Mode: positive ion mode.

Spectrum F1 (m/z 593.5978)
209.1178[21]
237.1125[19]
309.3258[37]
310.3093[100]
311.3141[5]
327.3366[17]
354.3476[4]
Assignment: Likely CCCCCCCCCCCCCCCCCC(=O)NCCNC(=O)CCCCCCCCCCCCCCCCC or a close isomer (C38H76N2O2, [M+H]+). Likely class: Fatty Acyls. tR 10.3 min.
Candidates for C38H76N2O2 [M+H]+, with the chance of each: CCCCCCCCCCCCCCCCCC(=O)NCCNC(=O)CCCCCCCCCCCCCCCCC, p=0.73 | something else, p=0.27
Peak formulas, by exact mass: 327.3366 C20H43N2O+ | 310.3093 C20H40NO+ | 309.3258 C20H41N2+

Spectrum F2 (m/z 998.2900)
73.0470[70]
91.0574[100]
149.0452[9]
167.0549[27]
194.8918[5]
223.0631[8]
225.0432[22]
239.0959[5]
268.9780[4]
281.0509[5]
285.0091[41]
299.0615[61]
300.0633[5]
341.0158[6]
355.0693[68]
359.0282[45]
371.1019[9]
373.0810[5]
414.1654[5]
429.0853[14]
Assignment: Likely siloxane background ion. tR 10.7 min.

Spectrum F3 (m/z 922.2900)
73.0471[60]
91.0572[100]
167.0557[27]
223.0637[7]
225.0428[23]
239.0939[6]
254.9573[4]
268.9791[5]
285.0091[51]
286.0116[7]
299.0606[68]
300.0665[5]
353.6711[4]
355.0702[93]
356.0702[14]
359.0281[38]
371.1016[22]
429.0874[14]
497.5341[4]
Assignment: Likely siloxane background ion. tR 10.9 min.

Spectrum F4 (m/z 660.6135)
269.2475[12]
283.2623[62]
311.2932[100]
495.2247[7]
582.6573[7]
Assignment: Ranked ion formulas (unconfirmed): C39H82NO6+ 0.71. Top candidate: [M+NH4]+ of C39H78O6. Under C39H82NO6+: main product ions: 311.2932 C20H39O2+, 283.2623 C18H35O2+, 269.2475 C17H33O2+. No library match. tR 11.1 min.

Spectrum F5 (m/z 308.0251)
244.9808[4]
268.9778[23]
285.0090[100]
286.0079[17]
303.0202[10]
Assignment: Likely siloxane background ion. tR 11.1 min.

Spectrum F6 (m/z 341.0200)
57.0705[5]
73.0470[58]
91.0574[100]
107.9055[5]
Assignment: Likely metal adduct ion. tR 11.2 min.

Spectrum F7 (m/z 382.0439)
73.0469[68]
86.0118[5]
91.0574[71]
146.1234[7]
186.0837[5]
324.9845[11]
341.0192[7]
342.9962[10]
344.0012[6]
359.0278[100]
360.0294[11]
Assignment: Likely siloxane background ion. tR 11.2 min.

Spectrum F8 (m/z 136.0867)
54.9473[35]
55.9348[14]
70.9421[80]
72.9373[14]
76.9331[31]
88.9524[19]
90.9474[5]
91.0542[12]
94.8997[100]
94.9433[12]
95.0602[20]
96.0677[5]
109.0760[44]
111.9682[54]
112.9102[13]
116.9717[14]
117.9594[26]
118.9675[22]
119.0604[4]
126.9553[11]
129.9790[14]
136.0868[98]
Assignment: Best ion formula, uncertain: C7H10N3+. A better scan would help confirm this. tR 11.9 min.

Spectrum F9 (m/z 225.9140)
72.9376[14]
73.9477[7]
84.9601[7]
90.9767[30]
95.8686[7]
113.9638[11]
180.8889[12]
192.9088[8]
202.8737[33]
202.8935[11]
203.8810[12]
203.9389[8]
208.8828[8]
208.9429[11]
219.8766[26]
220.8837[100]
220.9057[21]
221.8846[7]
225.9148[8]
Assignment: Likely inorganic or metal-containing ion. tR 12.2 min.

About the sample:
Species: Mus musculus
Mass spectrometer: Q Exactive
Preparation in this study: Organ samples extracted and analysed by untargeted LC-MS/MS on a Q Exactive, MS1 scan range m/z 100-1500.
Sex: female
Data set: ABX 3D Mouse Plates 22-28
Repository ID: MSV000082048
